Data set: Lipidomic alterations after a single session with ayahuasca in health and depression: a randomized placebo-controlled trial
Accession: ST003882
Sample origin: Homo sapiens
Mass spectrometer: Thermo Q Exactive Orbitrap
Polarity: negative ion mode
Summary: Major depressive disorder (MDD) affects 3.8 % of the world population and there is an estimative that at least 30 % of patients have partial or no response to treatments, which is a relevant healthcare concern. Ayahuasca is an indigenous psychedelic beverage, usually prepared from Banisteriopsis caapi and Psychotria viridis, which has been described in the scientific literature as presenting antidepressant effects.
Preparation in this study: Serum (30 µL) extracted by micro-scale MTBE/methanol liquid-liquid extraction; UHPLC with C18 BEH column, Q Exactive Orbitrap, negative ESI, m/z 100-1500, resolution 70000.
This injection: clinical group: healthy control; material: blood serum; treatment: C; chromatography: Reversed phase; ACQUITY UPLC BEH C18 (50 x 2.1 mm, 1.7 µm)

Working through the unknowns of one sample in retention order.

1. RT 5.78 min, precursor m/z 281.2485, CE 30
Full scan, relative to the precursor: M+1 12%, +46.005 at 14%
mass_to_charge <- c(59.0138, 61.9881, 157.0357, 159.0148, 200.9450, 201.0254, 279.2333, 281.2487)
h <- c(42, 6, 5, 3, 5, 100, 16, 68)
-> Tentative composition C18H33O2-.

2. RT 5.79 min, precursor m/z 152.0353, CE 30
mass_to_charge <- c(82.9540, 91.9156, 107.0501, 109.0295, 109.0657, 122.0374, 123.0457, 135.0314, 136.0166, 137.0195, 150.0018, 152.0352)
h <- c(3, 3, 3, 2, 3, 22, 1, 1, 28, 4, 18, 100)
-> Tentatively 4-methyl-2-nitrophenol, Cc1ccc(O)c([N+](=O)[O-])c1 or a related isomer (C7H7NO3, [M-H]-).

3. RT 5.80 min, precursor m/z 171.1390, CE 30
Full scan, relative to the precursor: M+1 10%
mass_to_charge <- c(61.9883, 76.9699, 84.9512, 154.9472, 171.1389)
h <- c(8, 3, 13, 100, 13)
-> C10H19O2-; most likely C10H20O2 as [M-H]-. No structure assigned. Much of the strong signal is not assigned to this ion.

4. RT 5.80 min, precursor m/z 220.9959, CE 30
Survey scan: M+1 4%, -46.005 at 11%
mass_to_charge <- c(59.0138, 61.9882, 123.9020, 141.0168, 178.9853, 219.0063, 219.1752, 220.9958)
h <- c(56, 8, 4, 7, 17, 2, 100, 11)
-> Neutral losses: C2H2O to 178.9853. Small ions: 59.0138 C2H3O2-.

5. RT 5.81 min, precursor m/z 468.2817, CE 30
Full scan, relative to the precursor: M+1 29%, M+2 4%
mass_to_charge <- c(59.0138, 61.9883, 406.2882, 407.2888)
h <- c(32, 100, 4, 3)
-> Small ions: 59.0138 C2H3O2-. Ranked ion formulas (unconfirmed): C21H42NO10- (score 0.89, explains 84%).

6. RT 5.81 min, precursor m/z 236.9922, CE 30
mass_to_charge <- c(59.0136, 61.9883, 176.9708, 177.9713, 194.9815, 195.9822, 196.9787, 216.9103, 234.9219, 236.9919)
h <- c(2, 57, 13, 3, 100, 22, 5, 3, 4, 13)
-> Reads as inorganic or metal-containing ion. (p = 0.80)

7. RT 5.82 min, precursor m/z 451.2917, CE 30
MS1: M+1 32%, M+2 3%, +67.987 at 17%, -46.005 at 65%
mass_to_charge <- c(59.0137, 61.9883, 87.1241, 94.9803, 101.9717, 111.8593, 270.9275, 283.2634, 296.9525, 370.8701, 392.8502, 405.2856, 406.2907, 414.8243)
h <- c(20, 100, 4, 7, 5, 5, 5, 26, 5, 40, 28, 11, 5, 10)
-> Neutral losses: CH2O2 to 405.2856. Small ions: 59.0137 C2H3O2-.

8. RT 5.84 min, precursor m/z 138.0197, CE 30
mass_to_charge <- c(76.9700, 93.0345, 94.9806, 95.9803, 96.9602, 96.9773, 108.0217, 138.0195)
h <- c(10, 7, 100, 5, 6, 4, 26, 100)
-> The ion is C6H4NO3-.

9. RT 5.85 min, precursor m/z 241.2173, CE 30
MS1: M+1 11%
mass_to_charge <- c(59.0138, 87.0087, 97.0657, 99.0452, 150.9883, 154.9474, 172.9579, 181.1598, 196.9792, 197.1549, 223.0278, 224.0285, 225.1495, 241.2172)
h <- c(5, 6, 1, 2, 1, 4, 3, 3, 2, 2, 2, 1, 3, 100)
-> Tentative composition C15H29O2-.

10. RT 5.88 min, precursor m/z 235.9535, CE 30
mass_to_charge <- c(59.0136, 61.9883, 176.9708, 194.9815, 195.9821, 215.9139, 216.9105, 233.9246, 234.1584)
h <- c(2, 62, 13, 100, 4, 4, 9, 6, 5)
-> Reads as inorganic or metal-containing ion. (p = 0.80)

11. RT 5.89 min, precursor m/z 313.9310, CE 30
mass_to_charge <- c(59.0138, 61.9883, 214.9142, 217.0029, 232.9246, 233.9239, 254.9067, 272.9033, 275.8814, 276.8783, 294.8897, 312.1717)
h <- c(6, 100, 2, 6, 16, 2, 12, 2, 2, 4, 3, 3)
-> Reads as salt cluster ion (C2H8NO8SNa3K-). (p = 0.96)

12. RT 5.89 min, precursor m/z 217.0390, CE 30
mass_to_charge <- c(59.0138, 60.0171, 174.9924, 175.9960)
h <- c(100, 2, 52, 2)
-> Neutral losses: C3H6 to 174.9924. Small ions: 59.0138 C2H3O2-. Ranked ion formulas (unconfirmed): C5H13O7S- (score 0.27, explains 76%). The spectrum may be mixed.

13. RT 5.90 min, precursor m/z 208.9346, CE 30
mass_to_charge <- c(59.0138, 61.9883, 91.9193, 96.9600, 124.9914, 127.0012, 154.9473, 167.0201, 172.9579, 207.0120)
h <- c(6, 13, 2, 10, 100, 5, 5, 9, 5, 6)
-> Ranked ion formulas (unconfirmed): C5H3Cl2N2OS- (score 0.14, explains 38%).

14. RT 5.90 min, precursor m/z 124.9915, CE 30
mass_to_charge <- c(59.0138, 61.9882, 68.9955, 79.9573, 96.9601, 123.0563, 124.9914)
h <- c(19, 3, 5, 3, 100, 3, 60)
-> Likely Ethyl sulfate, CCOS(=O)(=O)O (C2H6O4S, [M-H]-). Class: Organic sulfuric acids and derivatives. (p = 0.88).
Possible structures for C2H6O4S [M-H]- (probability): Ethyl sulfate, CCOS(=O)(=O)O: 0.88 | something else: 0.12
Peaks: 59.0138 C2H3O2- | 96.9601 HO4S- hydrogen sulfate | 124.9914 C2H5O4S- (precursor)

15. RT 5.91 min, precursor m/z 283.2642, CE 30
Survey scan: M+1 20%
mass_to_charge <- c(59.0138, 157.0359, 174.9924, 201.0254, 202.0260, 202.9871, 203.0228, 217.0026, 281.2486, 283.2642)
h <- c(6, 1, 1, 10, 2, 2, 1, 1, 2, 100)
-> C18H35O2-; most likely C18H36O2 as [M-H]-. No structure assigned.

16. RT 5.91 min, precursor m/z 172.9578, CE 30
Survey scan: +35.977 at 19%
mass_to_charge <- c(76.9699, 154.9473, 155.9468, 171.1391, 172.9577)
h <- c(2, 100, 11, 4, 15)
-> Neutral losses: H2O to 154.9473. Ranked ion formulas (unconfirmed): C5H2ClN2OS- (score 0.57, explains 52%). Top candidate: [M-H]- of C5H3ClN2OS.

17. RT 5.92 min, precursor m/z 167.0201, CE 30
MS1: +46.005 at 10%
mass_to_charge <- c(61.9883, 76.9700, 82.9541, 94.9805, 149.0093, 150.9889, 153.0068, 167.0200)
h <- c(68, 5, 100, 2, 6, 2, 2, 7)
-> Reads as magnesium adduct ion (MgC3H10NO3Cl-). (p = 0.72)

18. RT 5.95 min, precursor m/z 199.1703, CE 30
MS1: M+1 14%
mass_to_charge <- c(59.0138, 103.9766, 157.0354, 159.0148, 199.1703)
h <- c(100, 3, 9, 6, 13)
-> C12H23O2-; most likely C12H24O2 as [M-H]-. No structure assigned. (p = 0.71).
Peaks: 59.0138 C2H3O2- | 199.1703 C12H23O2- (precursor)

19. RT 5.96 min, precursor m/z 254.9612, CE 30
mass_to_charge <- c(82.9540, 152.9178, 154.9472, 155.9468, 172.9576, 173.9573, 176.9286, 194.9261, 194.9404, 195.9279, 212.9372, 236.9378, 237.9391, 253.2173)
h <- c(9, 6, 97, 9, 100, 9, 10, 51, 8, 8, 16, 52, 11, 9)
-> Reads as inorganic or metal-containing ion. (p = 0.80) The spectrum may be mixed.

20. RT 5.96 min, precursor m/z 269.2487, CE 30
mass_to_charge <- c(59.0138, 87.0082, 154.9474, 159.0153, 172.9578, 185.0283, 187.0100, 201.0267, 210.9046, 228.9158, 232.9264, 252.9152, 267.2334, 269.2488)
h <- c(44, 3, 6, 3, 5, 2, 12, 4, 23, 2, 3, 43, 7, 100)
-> C17H33O2-; most likely C17H34O2 as [M-H]-. No structure assigned. The spectrum may be mixed.

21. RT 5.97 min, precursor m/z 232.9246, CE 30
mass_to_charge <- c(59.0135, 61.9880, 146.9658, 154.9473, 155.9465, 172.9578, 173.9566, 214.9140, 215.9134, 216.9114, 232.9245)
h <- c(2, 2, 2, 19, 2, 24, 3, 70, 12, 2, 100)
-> Reads as inorganic or metal-containing ion. (p = 0.80)

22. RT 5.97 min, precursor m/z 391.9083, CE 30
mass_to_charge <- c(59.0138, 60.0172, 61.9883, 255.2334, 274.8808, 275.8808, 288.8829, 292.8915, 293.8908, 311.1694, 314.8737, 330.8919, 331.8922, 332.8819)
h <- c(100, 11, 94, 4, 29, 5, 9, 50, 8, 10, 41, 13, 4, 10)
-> Reads as inorganic or metal-containing ion. (p = 0.80)

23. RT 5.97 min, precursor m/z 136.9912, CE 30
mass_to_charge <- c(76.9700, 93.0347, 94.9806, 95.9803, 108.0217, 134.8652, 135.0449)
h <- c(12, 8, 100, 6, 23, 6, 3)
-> Reads as inorganic or metal-containing ion. (p = 0.80)

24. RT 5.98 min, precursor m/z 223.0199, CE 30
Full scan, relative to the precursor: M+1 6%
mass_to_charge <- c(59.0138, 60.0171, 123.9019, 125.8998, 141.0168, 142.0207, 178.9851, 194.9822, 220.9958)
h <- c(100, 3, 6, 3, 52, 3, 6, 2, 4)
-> Reads as salt cluster ion (C6H9O6Na2-). (p = 0.97)

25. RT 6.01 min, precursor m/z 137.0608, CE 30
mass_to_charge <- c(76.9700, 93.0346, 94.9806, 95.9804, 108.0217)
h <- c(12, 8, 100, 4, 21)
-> The ion is C8H9O2-. Much of the strong signal is not assigned to this ion. The spectrum may be mixed.

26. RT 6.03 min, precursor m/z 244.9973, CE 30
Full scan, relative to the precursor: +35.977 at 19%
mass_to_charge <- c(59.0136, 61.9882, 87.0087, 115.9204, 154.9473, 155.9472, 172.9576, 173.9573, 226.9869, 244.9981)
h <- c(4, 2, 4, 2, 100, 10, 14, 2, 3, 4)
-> Reads as inorganic or metal-containing ion. (p = 0.80)

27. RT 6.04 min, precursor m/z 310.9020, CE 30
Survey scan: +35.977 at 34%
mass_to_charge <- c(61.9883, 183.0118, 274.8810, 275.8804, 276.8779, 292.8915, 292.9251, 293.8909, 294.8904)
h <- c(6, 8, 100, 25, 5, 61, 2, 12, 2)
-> Reads as inorganic or metal-containing ion. (p = 0.80)

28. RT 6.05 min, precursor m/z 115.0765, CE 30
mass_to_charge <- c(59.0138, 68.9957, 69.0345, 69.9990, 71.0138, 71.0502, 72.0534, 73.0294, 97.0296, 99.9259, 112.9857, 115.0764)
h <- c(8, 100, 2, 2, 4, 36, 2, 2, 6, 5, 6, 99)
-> C6H11O2-; most likely C6H12O2 as [M-H]-. No structure assigned.

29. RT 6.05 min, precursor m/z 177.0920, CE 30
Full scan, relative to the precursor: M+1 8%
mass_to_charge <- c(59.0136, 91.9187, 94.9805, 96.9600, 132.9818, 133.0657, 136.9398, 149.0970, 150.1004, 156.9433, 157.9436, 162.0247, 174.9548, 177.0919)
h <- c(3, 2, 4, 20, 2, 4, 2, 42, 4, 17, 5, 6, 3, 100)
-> C11H13O2-; most likely C11H14O2 as [M-H]-. No structure assigned.
